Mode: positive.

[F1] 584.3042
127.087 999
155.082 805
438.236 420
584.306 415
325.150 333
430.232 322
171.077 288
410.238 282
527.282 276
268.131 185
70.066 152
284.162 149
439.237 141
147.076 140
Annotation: C25H42N7O9+; most likely C25H41N7O9 as [M+H]+. No structure assigned. Confidence 0.81. Observed at 1.7 min.
Annotated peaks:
- 584.306: precursor
- 527.282: C23H39N6O8+
- 438.236: C20H32N5O6+
- 430.232: C18H32N5O7+
- 325.150: C13H25O9+
- 171.077: C7H11N2O3+
- 155.082: C7H11N2O2+
- 127.087: C6H11N2O+
- 70.066: C4H8N+

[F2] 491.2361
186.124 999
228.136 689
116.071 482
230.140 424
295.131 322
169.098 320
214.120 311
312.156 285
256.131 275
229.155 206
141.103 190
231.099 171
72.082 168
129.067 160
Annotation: By mass alone: 141.103 C7H13N2O+, 116.071 C5H10NO2+, 72.082 C4H10N+. No confident formula. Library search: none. Observed at 1.5 min.

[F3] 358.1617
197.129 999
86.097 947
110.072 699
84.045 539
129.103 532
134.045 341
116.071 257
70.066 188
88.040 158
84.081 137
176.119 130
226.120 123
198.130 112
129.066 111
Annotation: C15H24N3O7+; most likely C15H23N3O7 as [M+H]+. No structure assigned. Confidence 0.74. Observed at 1.8 min.
Annotated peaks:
- 226.120: C10H16N3O3+
- 197.129: C10H17N2O2+
- 176.119: C10H14N3+
- 134.045: C4H8NO4+
- 129.103: C6H13N2O+
- 129.066: C5H9N2O2+
- 116.071: C5H10NO2+
- 110.072: C5H8N3+
- 88.040: C3H6NO2+
- 86.097: C5H12N+
- 84.081: C5H10N+
- 84.045: C4H6NO+
- 70.066: C4H8N+

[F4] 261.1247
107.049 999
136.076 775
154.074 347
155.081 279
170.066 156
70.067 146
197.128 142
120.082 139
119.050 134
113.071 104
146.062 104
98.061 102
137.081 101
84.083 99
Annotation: [M+H]+ of C14H16N2O3; probably cyclo(tyrosyl-prolyl), O=C1NC(Cc2ccc(O)cc2)C(=O)N2CCCC12 or a near isomer. Likely class: Carboxylic acids and derivatives. This scan alone may not settle the call. Confidence 0.85. Observed at 1.5 min.
Annotated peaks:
- 154.074: C7H10N2O2+•
- 136.076: C8H10NO+
- 120.082: C8H10N+
- 119.050: C8H7O+
- 113.071: C5H9N2O+
- 107.049: C7H7O+
- 98.061: C5H8NO+
Candidates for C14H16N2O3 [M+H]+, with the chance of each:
- cyclo(tyrosyl-prolyl), O=C1NC(Cc2ccc(O)cc2)C(=O)N2CCCC12, p=85%
- something else, p=15%

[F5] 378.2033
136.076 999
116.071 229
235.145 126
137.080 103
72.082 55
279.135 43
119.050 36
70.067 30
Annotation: [M+H]+ of C19H27N3O5; probably Tyr-Val-Pro, CC(C)C(NC(=O)C(N)Cc1ccc(O)cc1)C(=O)N1CCCC1C(=O)O or a near isomer. Likely class: Carboxylic acids and derivatives. Confidence 0.79. Observed at 1.6 min.
Annotated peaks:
- 279.135: C14H19N2O4+
- 235.145: C13H19N2O2+
- 136.076: C8H10NO+
- 116.071: C5H10NO2+
- 72.082: C4H10N+
Candidates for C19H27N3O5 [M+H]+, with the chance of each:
- Tyr-Val-Pro, CC(C)C(NC(=O)C(N)Cc1ccc(O)cc1)C(=O)N1CCCC1C(=O)O, p=79%
- something else, p=21%

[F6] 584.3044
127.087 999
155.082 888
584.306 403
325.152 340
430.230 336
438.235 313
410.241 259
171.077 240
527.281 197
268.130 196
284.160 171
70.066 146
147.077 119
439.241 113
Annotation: C25H42N7O9+; most likely C25H41N7O9 as [M+H]+. No structure assigned. Confidence 0.81. Observed at 1.7 min.
Annotated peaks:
- 584.306: precursor
- 438.235: C20H32N5O6+
- 268.130: C12H18N3O4+
- 171.077: C7H11N2O3+
- 155.082: C7H11N2O2+
- 147.077: C5H11N2O3+
- 127.087: C6H11N2O+
- 70.066: C4H8N+

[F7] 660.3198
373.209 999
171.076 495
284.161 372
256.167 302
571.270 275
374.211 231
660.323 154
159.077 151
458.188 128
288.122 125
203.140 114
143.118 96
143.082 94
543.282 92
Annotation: Best ion formula, uncertain: C27H46N7O12+. Confidence 0.52. Observed at 1.4 min.
Annotated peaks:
- 660.323: precursor
- 288.122: C12H14N7O2+
- 256.167: C12H22N3O3+
- 203.140: C9H19N2O3+
- 171.076: C7H11N2O3+
- 159.077: C6H11N2O3+
- 143.082: C6H11N2O2+

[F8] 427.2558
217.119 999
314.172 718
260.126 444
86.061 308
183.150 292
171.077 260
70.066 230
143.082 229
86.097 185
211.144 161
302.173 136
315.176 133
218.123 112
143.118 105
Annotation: C20H35N4O6+; most likely C20H34N4O6 as [M+H]+. No structure assigned. Confidence 0.87. Observed at 1.6 min.
Annotated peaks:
- 314.172: C14H24N3O5+
- 302.173: C13H24N3O5+
- 260.126: C10H18N3O5+
- 217.119: C9H17N2O4+
- 211.144: C11H19N2O2+
- 183.150: C10H19N2O+
- 171.077: C7H11N2O3+
- 143.118: C7H15N2O+
- 143.082: C6H11N2O2+
- 86.097: C5H12N+
- 86.061: C4H8NO+
- 70.066: C4H8N+
Candidates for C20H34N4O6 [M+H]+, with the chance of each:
- CCC(C)C(N)C(=O)N1CCCC1C(=O)N1CCCC1C(=O)NC(C(=O)O)C(C)O (in silico), p=9%
- CC(C)CC(N)C(=O)N1CCCC1C(=O)N1CCCC1C(=O)NC(C(=O)O)C(C)O (in silico), p=7%
- something else, p=84%

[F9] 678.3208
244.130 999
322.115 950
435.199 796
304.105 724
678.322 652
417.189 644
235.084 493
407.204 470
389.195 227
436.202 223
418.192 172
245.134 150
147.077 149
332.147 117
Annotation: Best ion formula, uncertain: C29H44N9O10+. Confidence 0.61. Observed at 1.7 min.
Annotated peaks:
- 678.322: precursor
- 244.130: C10H18N3O4+
- 235.084: C10H11N4O3+
- 147.077: C5H11N2O3+

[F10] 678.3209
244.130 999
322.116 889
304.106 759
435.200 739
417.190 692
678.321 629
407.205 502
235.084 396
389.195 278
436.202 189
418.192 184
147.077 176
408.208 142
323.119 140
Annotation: Best ion formula, uncertain: C29H44N9O10+. Confidence 0.61. Observed at 1.7 min.
Annotated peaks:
- 678.321: precursor
- 235.084: C10H11N4O3+
- 147.077: C5H11N2O3+

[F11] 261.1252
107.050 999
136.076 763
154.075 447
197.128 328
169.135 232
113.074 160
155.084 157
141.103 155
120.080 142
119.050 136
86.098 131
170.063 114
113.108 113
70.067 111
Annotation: [M+H]+ of C14H16N2O3; probably cyclo(tyrosyl-prolyl), O=C1NC(Cc2ccc(O)cc2)C(=O)N2CCCC12 or a near isomer. Likely class: Carboxylic acids and derivatives. This scan alone may not settle the call. Confidence 0.80. Observed at 1.5 min.
Annotated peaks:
- 154.075: C7H10N2O2+•
- 141.103: C7H13N2O+
- 136.076: C8H10NO+
- 119.050: C8H7O+
- 113.108: C6H13N2+
- 107.050: C7H7O+
- 86.098: C5H12N+
Candidates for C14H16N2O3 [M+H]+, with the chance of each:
- cyclo(tyrosyl-prolyl), O=C1NC(Cc2ccc(O)cc2)C(=O)N2CCCC12, p=80%
- something else, p=20%

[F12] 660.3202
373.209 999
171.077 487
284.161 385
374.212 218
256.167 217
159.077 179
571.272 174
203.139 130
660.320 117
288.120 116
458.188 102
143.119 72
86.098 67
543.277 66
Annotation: Best ion formula, uncertain: C27H46N7O12+. Confidence 0.52. Observed at 1.5 min.
Annotated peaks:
- 660.320: precursor
- 571.272: C24H39N6O10+
- 288.120: C11H18N3O6+
- 284.161: C13H22N3O4+
- 256.167: C12H22N3O3+
- 203.139: C9H19N2O3+
- 171.077: C7H11N2O3+
- 159.077: C6H11N2O3+
- 143.119: C7H15N2O+

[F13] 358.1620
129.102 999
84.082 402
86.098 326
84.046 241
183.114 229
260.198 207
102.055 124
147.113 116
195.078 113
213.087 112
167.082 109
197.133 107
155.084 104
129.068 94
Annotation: By mass alone: 147.113 C6H15N2O2+, 102.055 C4H8NO2+, 86.098 C5H12N+, 84.082 C5H10N+. No confident formula. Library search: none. Observed at 1.5 min.

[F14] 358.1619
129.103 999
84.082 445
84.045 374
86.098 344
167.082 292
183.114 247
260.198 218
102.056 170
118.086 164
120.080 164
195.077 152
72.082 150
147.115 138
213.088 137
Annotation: By mass alone: 102.056 C4H8NO2+, 86.098 C5H12N+, 84.082 C5H10N+, 84.045 C4H6NO+. Candidate ion formulas, none certain: C15H24N3O7+ 0.15. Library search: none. Observed at 1.4 min.

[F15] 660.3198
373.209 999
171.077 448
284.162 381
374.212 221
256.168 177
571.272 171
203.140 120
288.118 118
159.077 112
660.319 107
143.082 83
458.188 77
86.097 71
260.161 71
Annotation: Best ion formula, uncertain: C27H46N7O12+. Confidence 0.52. Observed at 1.5 min.
Annotated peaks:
- 660.319: precursor
- 571.272: C24H39N6O10+
- 256.168: C12H22N3O3+
- 203.140: C9H19N2O3+
- 171.077: C7H11N2O3+
- 159.077: C6H11N2O3+
- 143.082: C6H11N2O2+
- 86.097: C5H12N+

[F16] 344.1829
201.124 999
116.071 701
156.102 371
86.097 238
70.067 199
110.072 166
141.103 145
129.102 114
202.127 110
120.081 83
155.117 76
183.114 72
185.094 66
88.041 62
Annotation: [M+H]+ of C15H25N3O6; a weak lead is Asp-Ile-Pro, CCC(C)C(NC(=O)C(N)CC(=O)O)C(=O)N1CCCC1C(=O)O or something close to it. Likely class: Carboxylic acids and derivatives. Confidence 0.51. Observed at 1.6 min.
Annotated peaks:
- 201.124: C9H17N2O3+
- 185.094: C8H13N2O3+
- 183.114: C9H15N2O2+
- 156.102: C8H14NO2+
- 141.103: C7H13N2O+
- 129.102: C6H13N2O+
- 120.081: C8H10N+
- 116.071: C5H10NO2+
- 110.072: C5H8N3+
- 88.041: C3H6NO2+
- 86.097: C5H12N+
Candidates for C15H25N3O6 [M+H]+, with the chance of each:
- Asp-Ile-Pro, CCC(C)C(NC(=O)C(N)CC(=O)O)C(=O)N1CCCC1C(=O)O, p=38%
- Asp-Leu-Pro, CC(C)CC(NC(=O)C(N)CC(=O)O)C(=O)N1CCCC1C(=O)O, p=4%
- something else, p=58%

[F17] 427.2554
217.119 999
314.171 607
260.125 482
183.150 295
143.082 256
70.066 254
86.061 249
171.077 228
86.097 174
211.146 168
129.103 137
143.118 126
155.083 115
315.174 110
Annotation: C20H35N4O6+; most likely C20H34N4O6 as [M+H]+. No structure assigned. Confidence 0.87. Observed at 1.5 min.
Annotated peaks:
- 314.171: C14H24N3O5+
- 260.125: C10H18N3O5+
- 217.119: C9H17N2O4+
- 183.150: C10H19N2O+
- 171.077: C7H11N2O3+
- 155.083: C7H11N2O2+
- 143.118: C7H15N2O+
- 143.082: C6H11N2O2+
- 129.103: C6H13N2O+
- 86.097: C5H12N+
- 86.061: C4H8NO+
- 70.066: C4H8N+
Candidates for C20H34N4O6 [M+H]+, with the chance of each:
- CCC(C)C(N)C(=O)N1CCCC1C(=O)N1CCCC1C(=O)NC(C(=O)O)C(C)O (in silico), p=9%
- CC(C)CC(N)C(=O)N1CCCC1C(=O)N1CCCC1C(=O)NC(C(=O)O)C(C)O (in silico), p=7%
- something else, p=84%

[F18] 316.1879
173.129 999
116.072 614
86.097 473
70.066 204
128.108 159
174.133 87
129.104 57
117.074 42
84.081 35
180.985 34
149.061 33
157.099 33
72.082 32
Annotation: C14H26N3O5+; most likely C14H25N3O5 as [M+H]+. No structure assigned. Likely class: Carboxylic acids and derivatives. Confidence 0.96. Observed at 1.7 min.
Annotated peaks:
- 173.129: C8H17N2O2+
- 128.108: C7H14NO+
- 116.072: C5H10NO2+
- 86.097: C5H12N+
- 70.066: C4H8N+
Candidates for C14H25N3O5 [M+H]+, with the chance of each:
- Ser-Ile-Pro, CCC(C)C(NC(=O)C(N)CO)C(=O)N1CCCC1C(=O)O, p=22%
- Ser-Leu-Pro, CC(C)CC(NC(=O)C(N)CO)C(=O)N1CCCC1C(=O)O, p=17%
- something else, p=61%

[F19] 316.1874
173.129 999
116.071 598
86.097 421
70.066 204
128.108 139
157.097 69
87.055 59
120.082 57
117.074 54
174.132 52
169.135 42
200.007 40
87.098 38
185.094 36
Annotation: C14H26N3O5+; most likely C14H25N3O5 as [M+H]+. No structure assigned. Likely class: Carboxylic acids and derivatives. Confidence 0.95. Observed at 1.7 min.
Annotated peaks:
- 173.129: C8H17N2O2+
- 169.135: C9H17N2O+
- 157.097: C7H13N2O2+
- 128.108: C7H14NO+
- 120.082: C8H10N+
- 116.071: C5H10NO2+
- 87.055: C3H7N2O+
- 86.097: C5H12N+
- 70.066: C4H8N+
Candidates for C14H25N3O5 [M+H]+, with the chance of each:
- Ser-Ile-Pro, CCC(C)C(NC(=O)C(N)CO)C(=O)N1CCCC1C(=O)O, p=22%
- Ser-Leu-Pro, CC(C)CC(NC(=O)C(N)CO)C(=O)N1CCCC1C(=O)O, p=17%
- something else, p=61%

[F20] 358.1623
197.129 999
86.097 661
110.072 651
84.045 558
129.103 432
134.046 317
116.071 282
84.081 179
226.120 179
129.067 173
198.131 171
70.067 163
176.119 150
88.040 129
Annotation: C15H24N3O7+; most likely C15H23N3O7 as [M+H]+. No structure assigned. Confidence 0.73. Observed at 1.7 min.
Annotated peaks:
- 226.120: C10H16N3O3+
- 197.129: C10H17N2O2+
- 176.119: C10H14N3+
- 134.046: C4H8NO4+
- 129.103: C6H13N2O+
- 129.067: C5H9N2O2+
- 116.071: C5H10NO2+
- 110.072: C5H8N3+
- 88.040: C3H6NO2+
- 86.097: C5H12N+
- 84.081: C5H10N+
- 84.045: C4H6NO+

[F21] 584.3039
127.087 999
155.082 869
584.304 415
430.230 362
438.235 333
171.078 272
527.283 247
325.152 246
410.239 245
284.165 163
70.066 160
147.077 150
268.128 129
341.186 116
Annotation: C25H42N7O9+; most likely C25H41N7O9 as [M+H]+. No structure assigned. Confidence 0.81. Observed at 1.6 min.
Annotated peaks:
- 584.304: precursor
- 527.283: C23H39N6O8+
- 438.235: C20H32N5O6+
- 430.230: C18H32N5O7+
- 171.078: C7H11N2O3+
- 155.082: C7H11N2O2+
- 147.077: C5H11N2O3+
- 127.087: C6H11N2O+
- 70.066: C4H8N+

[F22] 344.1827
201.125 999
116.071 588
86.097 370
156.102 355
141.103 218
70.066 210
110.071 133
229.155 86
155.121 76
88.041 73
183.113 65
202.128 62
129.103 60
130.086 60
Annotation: [M+H]+ of C15H25N3O6; a weak lead is Asp-Ile-Pro, CCC(C)C(NC(=O)C(N)CC(=O)O)C(=O)N1CCCC1C(=O)O or something close to it. Likely class: Carboxylic acids and derivatives. Confidence 0.51. Observed at 1.7 min.
Annotated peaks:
- 229.155: C11H21N2O3+
- 201.125: C9H17N2O3+
- 183.113: C9H15N2O2+
- 156.102: C8H14NO2+
- 141.103: C7H13N2O+
- 130.086: C6H12NO2+
- 129.103: C6H13N2O+
- 116.071: C5H10NO2+
- 110.071: C5H8N3+
- 88.041: C3H6NO2+
- 86.097: C5H12N+
- 70.066: C4H8N+
Candidates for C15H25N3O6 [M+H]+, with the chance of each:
- Asp-Ile-Pro, CCC(C)C(NC(=O)C(N)CC(=O)O)C(=O)N1CCCC1C(=O)O, p=38%
- Asp-Leu-Pro, CC(C)CC(NC(=O)C(N)CC(=O)O)C(=O)N1CCCC1C(=O)O, p=4%
- something else, p=58%

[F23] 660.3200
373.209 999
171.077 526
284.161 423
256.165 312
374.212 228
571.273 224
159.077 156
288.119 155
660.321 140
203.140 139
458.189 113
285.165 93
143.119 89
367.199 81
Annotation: Best ion formula, uncertain: C27H46N7O12+. Confidence 0.52. Observed at 1.5 min.
Annotated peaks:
- 660.321: precursor
- 571.273: C24H39N6O10+
- 458.189: C18H28N5O9+
- 288.119: C11H18N3O6+
- 284.161: C13H22N3O4+
- 203.140: C9H19N2O3+
- 171.077: C7H11N2O3+
- 159.077: C6H11N2O3+
- 143.119: C7H15N2O+

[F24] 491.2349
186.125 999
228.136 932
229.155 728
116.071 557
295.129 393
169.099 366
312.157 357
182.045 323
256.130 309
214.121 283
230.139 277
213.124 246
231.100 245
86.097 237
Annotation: By mass alone: 116.071 C5H10NO2+, 86.097 C5H12N+. No confident formula. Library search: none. Observed at 1.5 min.

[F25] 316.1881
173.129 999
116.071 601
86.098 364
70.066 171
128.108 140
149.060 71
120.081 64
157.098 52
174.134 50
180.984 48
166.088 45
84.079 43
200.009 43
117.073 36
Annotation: C14H26N3O5+; most likely C14H25N3O5 as [M+H]+. No structure assigned. Likely class: Carboxylic acids and derivatives. Confidence 0.95. Observed at 1.7 min.
Annotated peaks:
- 173.129: C8H17N2O2+
- 157.098: C7H13N2O2+
- 149.060: C9H9O2+
- 128.108: C7H14NO+
- 120.081: C8H10N+
- 116.071: C5H10NO2+
- 86.098: C5H12N+
- 70.066: C4H8N+
Candidates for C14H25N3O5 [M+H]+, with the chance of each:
- Ser-Ile-Pro, CCC(C)C(NC(=O)C(N)CO)C(=O)N1CCCC1C(=O)O, p=22%
- Ser-Leu-Pro, CC(C)CC(NC(=O)C(N)CO)C(=O)N1CCCC1C(=O)O, p=17%
- something else, p=61%

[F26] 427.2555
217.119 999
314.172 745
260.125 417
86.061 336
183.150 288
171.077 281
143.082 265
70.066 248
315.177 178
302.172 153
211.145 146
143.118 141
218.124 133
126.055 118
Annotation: C20H35N4O6+; most likely C20H34N4O6 as [M+H]+. No structure assigned. Confidence 0.87. Observed at 1.6 min.
Annotated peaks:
- 314.172: C14H24N3O5+
- 302.172: C13H24N3O5+
- 260.125: C10H18N3O5+
- 217.119: C9H17N2O4+
- 211.145: C11H19N2O2+
- 183.150: C10H19N2O+
- 171.077: C7H11N2O3+
- 143.118: C7H15N2O+
- 143.082: C6H11N2O2+
- 126.055: C6H8NO2+
- 86.061: C4H8NO+
- 70.066: C4H8N+
Candidates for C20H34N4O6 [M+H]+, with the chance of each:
- CCC(C)C(N)C(=O)N1CCCC1C(=O)N1CCCC1C(=O)NC(C(=O)O)C(C)O (in silico), p=9%
- CC(C)CC(N)C(=O)N1CCCC1C(=O)N1CCCC1C(=O)NC(C(=O)O)C(C)O (in silico), p=7%
- something else, p=84%

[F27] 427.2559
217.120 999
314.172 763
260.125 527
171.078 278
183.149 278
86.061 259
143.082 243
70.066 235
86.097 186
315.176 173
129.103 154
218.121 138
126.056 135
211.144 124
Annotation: C20H35N4O6+; most likely C20H34N4O6 as [M+H]+. No structure assigned. Confidence 0.87. Observed at 1.5 min.
Annotated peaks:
- 314.172: C14H24N3O5+
- 260.125: C10H18N3O5+
- 217.120: C9H17N2O4+
- 183.149: C10H19N2O+
- 171.078: C7H11N2O3+
- 143.082: C6H11N2O2+
- 129.103: C6H13N2O+
- 126.056: C6H8NO2+
- 86.097: C5H12N+
- 86.061: C4H8NO+
Candidates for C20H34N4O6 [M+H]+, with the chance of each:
- CCC(C)C(N)C(=O)N1CCCC1C(=O)N1CCCC1C(=O)NC(C(=O)O)C(C)O (in silico), p=9%
- CC(C)CC(N)C(=O)N1CCCC1C(=O)N1CCCC1C(=O)NC(C(=O)O)C(C)O (in silico), p=7%
- something else, p=84%

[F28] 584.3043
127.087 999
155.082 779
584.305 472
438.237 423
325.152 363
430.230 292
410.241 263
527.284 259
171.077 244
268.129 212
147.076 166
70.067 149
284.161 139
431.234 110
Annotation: C25H42N7O9+; most likely C25H41N7O9 as [M+H]+. No structure assigned. Confidence 0.81. Observed at 1.6 min.
Annotated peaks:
- 584.305: precursor
- 527.284: C23H39N6O8+
- 438.237: C20H32N5O6+
- 430.230: C18H32N5O7+
- 284.161: C13H22N3O4+
- 171.077: C7H11N2O3+
- 155.082: C7H11N2O2+
- 147.076: C5H11N2O3+
- 127.087: C6H11N2O+

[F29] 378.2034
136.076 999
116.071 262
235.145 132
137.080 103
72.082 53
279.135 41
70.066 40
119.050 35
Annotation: [M+H]+ of C19H27N3O5; probably Tyr-Val-Pro, CC(C)C(NC(=O)C(N)Cc1ccc(O)cc1)C(=O)N1CCCC1C(=O)O or a near isomer. Likely class: Carboxylic acids and derivatives. Confidence 0.79. Observed at 1.6 min.
Annotated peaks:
- 279.135: C14H19N2O4+
- 235.145: C13H19N2O2+
- 136.076: C8H10NO+
- 116.071: C5H10NO2+
- 72.082: C4H10N+
Candidates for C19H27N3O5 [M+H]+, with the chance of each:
- Tyr-Val-Pro, CC(C)C(NC(=O)C(N)Cc1ccc(O)cc1)C(=O)N1CCCC1C(=O)O, p=79%
- something else, p=21%

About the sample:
Organism or sample type: Bacteroides vulgatus
Instrument: impact HD
Study design: Four human gut bacteria were grown anaerobically for 48 h in diluted BHI medium, some with a mix of reference chemical compounds added. Extracts were analysed by LC-MS/MS to find microbial biotransformation of the compounds. Uninoculated medium controls are included.
Preparation in this study: Anaerobic culture in diluted BHI, 48 h; extraction with 50% methanol-water; UltiMate 3000 UPLC, Kinetex C18 column (50x2.1 mm, 1.7 um), Bruker Maxis Impact Q-TOF, ESI positive mode.
Treatment: reference chemical compound mix
Medium: diluted BHI
Setting: anaerobic
Strain: ATCC 8482
Material: bacterial culture
Time: 48 h
Extract: methanol-water (1:1)
Project: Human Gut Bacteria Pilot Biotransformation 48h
